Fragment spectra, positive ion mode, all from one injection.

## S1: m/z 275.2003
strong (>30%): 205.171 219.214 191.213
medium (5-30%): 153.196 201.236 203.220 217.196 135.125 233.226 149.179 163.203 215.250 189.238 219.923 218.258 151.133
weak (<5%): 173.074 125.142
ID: Composition C18H27O2+; not identified further. This scan alone may not settle the call. Much of the strong signal is not assigned to this ion. Eluted at 18.3 min.

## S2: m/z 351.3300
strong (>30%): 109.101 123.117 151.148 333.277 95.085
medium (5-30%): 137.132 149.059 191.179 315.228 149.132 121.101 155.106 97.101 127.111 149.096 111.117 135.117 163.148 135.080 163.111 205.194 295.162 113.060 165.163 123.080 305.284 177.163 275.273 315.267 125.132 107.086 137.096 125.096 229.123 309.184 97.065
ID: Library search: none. Formula: undetermined. Fragments with one fitting formula: 151.148 C11H19+, 149.132 C11H17+, 137.132 C10H17+, 135.117 C10H15+, 125.132 C9H17+, 123.117 C9H15+, 121.101 C9H13+, 113.060 C6H9O2+, 111.117 C8H15+, 109.101 C8H13+, 107.086 C8H11+, 97.101 C7H13+, 97.065 C6H9O+, 95.085 C7H11+. Eluted at 18.3 min.

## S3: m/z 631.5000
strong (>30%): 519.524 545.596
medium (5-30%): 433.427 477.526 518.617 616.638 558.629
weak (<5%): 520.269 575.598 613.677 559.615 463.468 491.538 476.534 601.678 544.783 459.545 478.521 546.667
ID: Likely inorganic or metal-containing ion. (p = 0.65). Eluted at 18.4 min.

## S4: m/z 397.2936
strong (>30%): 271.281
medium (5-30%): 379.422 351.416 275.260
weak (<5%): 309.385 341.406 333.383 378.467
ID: Composition C23H41O5+; not identified further. This scan alone may not settle the call. Much of the strong signal is not assigned to this ion. Eluted at 18.4 min.

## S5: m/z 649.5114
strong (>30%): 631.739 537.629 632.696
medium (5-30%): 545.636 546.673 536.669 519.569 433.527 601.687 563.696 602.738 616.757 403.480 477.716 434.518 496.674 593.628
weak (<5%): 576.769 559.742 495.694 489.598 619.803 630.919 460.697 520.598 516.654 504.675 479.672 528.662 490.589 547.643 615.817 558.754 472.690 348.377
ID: Likely inorganic or metal-containing ion. (p = 0.65). Eluted at 18.4 min.

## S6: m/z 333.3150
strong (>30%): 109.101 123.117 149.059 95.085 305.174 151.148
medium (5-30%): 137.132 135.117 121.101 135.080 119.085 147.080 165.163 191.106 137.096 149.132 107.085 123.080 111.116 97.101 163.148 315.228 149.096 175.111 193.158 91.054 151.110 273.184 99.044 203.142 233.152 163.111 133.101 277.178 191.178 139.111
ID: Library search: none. Formula: undetermined. Fragments with one fitting formula: 165.163 C12H21+, 163.148 C12H19+, 151.148 C11H19+, 149.132 C11H17+, 137.132 C10H17+, 135.117 C10H15+, 133.101 C10H13+, 123.117 C9H15+, 121.101 C9H13+, 119.085 C9H11+, 111.116 C8H15+, 109.101 C8H13+, 107.085 C8H11+, 97.101 C7H13+, 95.085 C7H11+, 91.054 C7H7+. Eluted at 18.4 min.

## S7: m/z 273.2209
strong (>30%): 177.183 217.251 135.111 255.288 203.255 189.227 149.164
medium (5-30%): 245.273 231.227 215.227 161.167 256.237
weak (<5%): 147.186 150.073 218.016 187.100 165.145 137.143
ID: Composition C19H29O+; not identified further. This scan alone may not settle the call. Much of the strong signal is not assigned to this ion. Eluted at 18.5 min.

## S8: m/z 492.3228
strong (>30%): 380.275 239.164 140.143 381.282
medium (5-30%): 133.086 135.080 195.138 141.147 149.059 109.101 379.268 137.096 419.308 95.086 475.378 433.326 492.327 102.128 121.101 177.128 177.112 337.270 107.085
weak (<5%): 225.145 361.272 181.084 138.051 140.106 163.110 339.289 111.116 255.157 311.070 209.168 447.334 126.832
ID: Best ion formula, uncertain: C28H47NO4P+. This scan alone may not settle the call. Eluted at 18.6 min.

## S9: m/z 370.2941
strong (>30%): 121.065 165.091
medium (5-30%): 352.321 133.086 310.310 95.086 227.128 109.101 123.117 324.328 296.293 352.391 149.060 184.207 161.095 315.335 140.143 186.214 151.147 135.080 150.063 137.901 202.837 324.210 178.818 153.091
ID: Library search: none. Tentative formulas, best first: C21H40NO4+ (score 0.74, explains 78%). If C21H40NO4+: assigned ions: 296.293 C19H38NO+, 227.128 C12H19O4+, 184.207 C12H26N+, 165.091 C10H13O2+, 161.095 C11H13O+, 153.091 C9H13O2+, 151.147 C11H19+, 149.060 C9H9O2+, 135.080 C9H11O+, 123.117 C9H15+, 121.065 C8H9O+, 109.101 C8H13+, 95.086 C7H11+. Mass differences fit C2H2O3 to 296.293. Eluted at 18.6 min.

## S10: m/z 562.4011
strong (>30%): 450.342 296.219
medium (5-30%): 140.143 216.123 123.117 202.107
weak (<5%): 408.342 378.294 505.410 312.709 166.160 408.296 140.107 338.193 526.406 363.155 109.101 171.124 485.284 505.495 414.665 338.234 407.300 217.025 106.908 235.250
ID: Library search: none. Formula: undetermined. Fragments with one fitting formula: 140.143 C9H18N+, 123.117 C9H15+. Eluted at 18.7 min.

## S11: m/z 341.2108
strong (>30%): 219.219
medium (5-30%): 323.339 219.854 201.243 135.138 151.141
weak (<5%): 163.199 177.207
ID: Composition C22H29O3+; not identified further. This scan alone may not settle the call. Much of the strong signal is not assigned to this ion. Eluted at 18.8 min.

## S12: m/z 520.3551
strong (>30%): 363.171 [C20H28O4P+] 419.234 [C24H36O4P+]
medium (5-30%): 184.073 [C5H15NO4P+] 104.107 307.109 [C16H20O4P+] 475.297 [C28H44O4P+ (loss of C2H7N)]
weak (<5%): 146.982
ID: Best ion formula, uncertain: C30H51NO4P+. (p = 0.75). Eluted at 18.8 min.

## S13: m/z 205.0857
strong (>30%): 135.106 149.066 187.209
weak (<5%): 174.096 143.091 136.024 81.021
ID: Composition C12H13O3+; not identified further. This scan alone may not settle the call. Much of the strong signal is not assigned to this ion. Eluted at 18.8 min.

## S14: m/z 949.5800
strong (>30%): 363.171
medium (5-30%): 419.233 307.108 [C16H20O4P+] 255.231 [C16H31O2+] 256.235
weak (<5%): 251.047 475.295
ID: Best ion formula, uncertain: C56H87O8P2+. (p = 0.76). Eluted at 18.9 min.
Candidates for C28H43O4P [2M+H]+, with the chance of each: 0.30 bis(2,4-ditert-butylphenyl) hydrogen phosphate, CC(C)(C)c1ccc(OP(=O)(O)Oc2ccc(C(C)(C)C)cc2C(C)(C)C)c(C(C)(C)C)c1; 0.06 bis(2,6-ditert-butylphenyl) hydrogen phosphate, CC(C)(C)c1cccc(C(C)(C)C)c1OP(=O)(O)Oc1c(C(C)(C)C)cccc1C(C)(C)C; 0.03 bis(2,3-ditert-butylphenyl) hydrogen phosphate, CC(C)(C)c1cccc(OP(=O)(O)Oc2cccc(C(C)(C)C)c2C(C)(C)C)c1C(C)(C)C; 0.61 none of these

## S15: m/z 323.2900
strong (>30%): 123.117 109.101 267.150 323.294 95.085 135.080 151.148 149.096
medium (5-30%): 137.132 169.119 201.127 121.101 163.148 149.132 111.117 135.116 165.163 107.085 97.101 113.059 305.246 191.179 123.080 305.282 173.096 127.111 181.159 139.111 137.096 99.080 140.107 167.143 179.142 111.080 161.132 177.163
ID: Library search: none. Formula: undetermined. Fragments with one fitting formula: 123.117 C9H15+, 121.101 C9H13+, 111.117 C8H15+, 109.101 C8H13+, 107.085 C8H11+, 97.101 C7H13+, 95.085 C7H11+. Eluted at 18.9 min.

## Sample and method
Source: Homo sapiens
Mass spectrometer: LTQ Orbitrap Velos
Run details: time: 12 h; material: primary human airway epithelial cells; method: lipidomics LC-MS/MS positive mode, HSS T3 column, LTQ Orbitrap Velos; treatment: mock infection
Study: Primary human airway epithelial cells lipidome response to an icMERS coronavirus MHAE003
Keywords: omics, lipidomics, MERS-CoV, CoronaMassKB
